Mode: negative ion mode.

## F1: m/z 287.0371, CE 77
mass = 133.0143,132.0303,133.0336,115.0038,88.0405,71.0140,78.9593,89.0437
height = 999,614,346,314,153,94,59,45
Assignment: Low-mass fragments fit 115.0038 C4H3O4-, 71.0140 C3H3O2-. The spectrum may be mixed. Retention 7.3 min.

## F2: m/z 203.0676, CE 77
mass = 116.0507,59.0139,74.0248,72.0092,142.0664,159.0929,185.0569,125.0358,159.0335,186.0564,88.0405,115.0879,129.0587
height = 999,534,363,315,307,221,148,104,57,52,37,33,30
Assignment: Best ion formula, uncertain: C7H11N2O5-. This spectrum alone may not be enough to confirm it. The spectrum may be mixed. Retention 5.0 min.

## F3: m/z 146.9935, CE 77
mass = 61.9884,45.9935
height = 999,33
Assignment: Best ion formula, uncertain: C4H3O6-. Much of the strong signal is not assigned to this ion. The spectrum may be mixed. Retention 6.9 min.

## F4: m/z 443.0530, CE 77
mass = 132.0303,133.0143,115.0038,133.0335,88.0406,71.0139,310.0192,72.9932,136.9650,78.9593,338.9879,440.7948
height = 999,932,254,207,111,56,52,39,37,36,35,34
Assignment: Low-mass fragments fit 115.0038 C4H3O4-, 88.0406 C3H6NO2-, 71.0139 C3H3O2-. Retention 7.3 min.

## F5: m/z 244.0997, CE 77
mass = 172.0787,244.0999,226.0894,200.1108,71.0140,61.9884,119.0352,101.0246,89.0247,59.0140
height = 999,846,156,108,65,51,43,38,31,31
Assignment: Neutral losses: H2O to 226.0894, CO2 to 200.1108. Low-mass fragments fit 71.0140 C3H3O2-. Retention 5.2 min.

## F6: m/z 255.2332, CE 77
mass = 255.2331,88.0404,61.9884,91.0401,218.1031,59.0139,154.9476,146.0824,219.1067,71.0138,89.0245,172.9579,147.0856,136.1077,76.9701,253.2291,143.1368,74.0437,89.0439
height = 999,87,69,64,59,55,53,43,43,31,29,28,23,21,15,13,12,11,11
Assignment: Best ion formula, uncertain: C16H31O2-. The spectrum may be mixed. Retention 5.3 min.

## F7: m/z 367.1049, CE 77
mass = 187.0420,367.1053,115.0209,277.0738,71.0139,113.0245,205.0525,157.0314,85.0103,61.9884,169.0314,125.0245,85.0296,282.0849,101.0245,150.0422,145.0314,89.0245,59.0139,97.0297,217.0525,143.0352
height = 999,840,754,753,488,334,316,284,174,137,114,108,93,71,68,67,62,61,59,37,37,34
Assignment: Neutral losses: C6H10O5 to 205.0525, C6H12O6 to 187.0420. Low-mass fragments fit 125.0245 C6H5O3-, 113.0245 C5H5O3-, 101.0245 C4H5O3-, 89.0245 C3H5O3-, 85.0296 C4H5O2-, 71.0139 C3H3O2-, 59.0139 C2H3O2-. Commonly read as 113.0245 (hexuronic acid or hexose fragment), though other structures fit. Retention 5.1 min.

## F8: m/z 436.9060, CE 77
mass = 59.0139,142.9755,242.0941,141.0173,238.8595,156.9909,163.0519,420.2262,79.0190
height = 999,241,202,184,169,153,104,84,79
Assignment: Reads as salt cluster ion (C5H7O14PNa5-). Confidence 0.85. Retention 6.0 min.

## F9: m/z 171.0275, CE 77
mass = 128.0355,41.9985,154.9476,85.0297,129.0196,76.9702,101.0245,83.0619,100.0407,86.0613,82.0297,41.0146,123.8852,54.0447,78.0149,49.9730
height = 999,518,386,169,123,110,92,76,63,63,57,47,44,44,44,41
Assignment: Low-mass fragments fit 129.0196 C5H5O4-, 101.0245 C4H5O3-, 85.0297 C4H5O2-. The spectrum may be mixed. Retention 6.2 min.

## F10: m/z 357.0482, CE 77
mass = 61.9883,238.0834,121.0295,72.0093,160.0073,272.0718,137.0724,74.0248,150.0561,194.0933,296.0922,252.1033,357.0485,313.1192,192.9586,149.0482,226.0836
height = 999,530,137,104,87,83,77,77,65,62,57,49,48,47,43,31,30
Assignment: Low-mass fragments fit 137.0724 C7H9N2O-, 74.0248 C2H4NO2-, 72.0093 C2H2NO2-. Retention 5.4 min.

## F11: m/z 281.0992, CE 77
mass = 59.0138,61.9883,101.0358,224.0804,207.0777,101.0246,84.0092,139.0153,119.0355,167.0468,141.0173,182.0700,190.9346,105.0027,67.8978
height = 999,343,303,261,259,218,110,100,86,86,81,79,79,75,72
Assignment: Ranked ion formulas (unconfirmed): C9H17N2O8- (57% of fragment height). Under C9H17N2O8-: assigned ions: 167.0468 C7H7N2O3-, 139.0153 C5H3N2O3-, 119.0355 C4H7O4-, 101.0358 C3H5N2O2-, 101.0246 C4H5O3-, 84.0092 C3H2NO2-, 59.0138 C2H3O2-. Neutral losses: C6H12O6 to 101.0358. Retention 6.2 min.

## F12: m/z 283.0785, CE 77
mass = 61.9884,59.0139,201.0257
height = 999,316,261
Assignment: Ranked ion formulas (unconfirmed): C8H15N2O9- (87% of fragment height). Under C8H15N2O9-: fragments: 201.0257 C4H9O9-, 59.0139 C2H3O2-. Retention 5.3 min.

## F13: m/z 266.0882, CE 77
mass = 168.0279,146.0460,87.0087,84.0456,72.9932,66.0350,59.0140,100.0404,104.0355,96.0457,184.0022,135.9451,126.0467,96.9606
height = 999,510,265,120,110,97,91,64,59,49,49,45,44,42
label = -,C5H8NO4-,C3H3O3-,C4H6NO-,C2HO3-,C4H4N-,C2H3O2-,C4H6NO2-,C3H6NO3-,C5H6NO-,-,-,-,-
Assignment: Best ion formula, uncertain: C9H16NO8-. Confidence 0.76. Retention 7.1 min.
Candidates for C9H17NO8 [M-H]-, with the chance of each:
Neuraminic acid, NC1C(O)CC(O)(C(=O)O)OC1C(O)C(O)CO (36%)
5-amino-4,6,7,8,9-pentahydroxy-2-oxononanoic acid, NC(C(O)CC(=O)C(=O)O)C(O)C(O)C(O)CO (6%)
other (58%)

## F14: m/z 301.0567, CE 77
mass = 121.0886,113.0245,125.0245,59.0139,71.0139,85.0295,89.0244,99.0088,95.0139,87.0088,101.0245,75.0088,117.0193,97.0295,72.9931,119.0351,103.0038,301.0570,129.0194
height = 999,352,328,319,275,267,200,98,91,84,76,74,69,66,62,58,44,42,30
label = -,C5H5O3-,C6H5O3-,C2H3O2-,C3H3O2-,C4H5O2-,C3H5O3-,C4H3O3-,C5H3O2-,C3H3O3-,C4H5O3-,C2H3O3-,C4H5O4-,C5H5O2-,C2HO3-,C4H7O4-,C3H3O4-,C12H13O9- precursor,-
Assignment: C12H13O9-; most likely C12H14O9 as [M-H]-. No structure assigned. Likely class: Organooxygen compounds. Confidence 0.94. The spectrum may be mixed. Retention 5.8 min.
Candidates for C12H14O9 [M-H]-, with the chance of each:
O=C(O)C1OC(Oc2ccc(O)cc2O)C(O)C(O)C1O (11%)
O=C(O)C1OC(Oc2cc(O)cc(O)c2)C(O)C(O)C1O (8%)
Cc1occc(=O)c1OC1OC(C(=O)O)C(O)C(O)C1O (in silico) (3%)
other (78%)

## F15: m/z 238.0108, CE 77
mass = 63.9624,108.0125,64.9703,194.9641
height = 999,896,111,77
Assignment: Likely inorganic or metal-containing ion. Confidence 0.80. The spectrum may be mixed. Retention 6.3 min.

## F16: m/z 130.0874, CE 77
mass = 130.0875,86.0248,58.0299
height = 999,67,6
label = C6H12NO2- precursor,C3H4NO2-,C2H4NO-
Assignment: C6H12NO2-; most likely C6H13NO2 as [M-H]-. No structure assigned. Confidence 0.86. Retention 5.2 min.

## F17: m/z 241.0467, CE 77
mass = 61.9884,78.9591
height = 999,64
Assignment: Unknown. The spectrum may be mixed. Retention 7.1 min.

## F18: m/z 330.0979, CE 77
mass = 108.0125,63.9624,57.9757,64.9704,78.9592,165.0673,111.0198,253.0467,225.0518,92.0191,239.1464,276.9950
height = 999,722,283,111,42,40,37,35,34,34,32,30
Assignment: Ranked ion formulas (unconfirmed): C9H20N3O8S- (75% of fragment height). Retention 6.3 min.

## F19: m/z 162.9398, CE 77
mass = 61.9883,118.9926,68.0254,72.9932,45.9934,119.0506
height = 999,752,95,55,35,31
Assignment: Unassigned. The spectrum may be mixed. Retention 6.1 min.

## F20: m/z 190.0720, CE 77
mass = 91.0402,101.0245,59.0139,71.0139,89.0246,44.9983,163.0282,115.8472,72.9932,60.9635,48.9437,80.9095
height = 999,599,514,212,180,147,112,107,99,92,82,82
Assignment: Low-mass fragments fit 101.0245 C4H5O3-, 91.0402 C3H7O3-, 89.0246 C3H5O3-, 72.9932 C2HO3-, 71.0139 C3H3O2-, 59.0139 C2H3O2-. Commonly read as 89.0246 (lactate), though other structures fit. The spectrum may be mixed. Retention 6.1 min.

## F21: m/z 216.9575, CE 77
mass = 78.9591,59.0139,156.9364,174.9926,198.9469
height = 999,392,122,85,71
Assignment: Likely inorganic or metal-containing ion. Confidence 0.80. The spectrum may be mixed. Retention 7.8 min.

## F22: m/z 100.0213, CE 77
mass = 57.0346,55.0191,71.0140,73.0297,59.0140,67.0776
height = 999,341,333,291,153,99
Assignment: Not annotated. Retention 5.2 min.

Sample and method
Source: Mus musculus
MS platform: Thermo orbitrap exploris 240
Study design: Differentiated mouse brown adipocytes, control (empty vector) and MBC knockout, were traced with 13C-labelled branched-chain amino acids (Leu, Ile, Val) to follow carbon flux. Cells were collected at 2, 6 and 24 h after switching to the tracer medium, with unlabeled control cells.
This injection: treatment: 13C-labelled BCAA (Leu, Ile, Val) tracer; material: differentiated brown adipocytes; genotype: control (empty vector); time: 2 h; chromatography: HILIC; ACQUITY UPLC BEH Amide (100 × 2.1mm, 1.7um)
Project: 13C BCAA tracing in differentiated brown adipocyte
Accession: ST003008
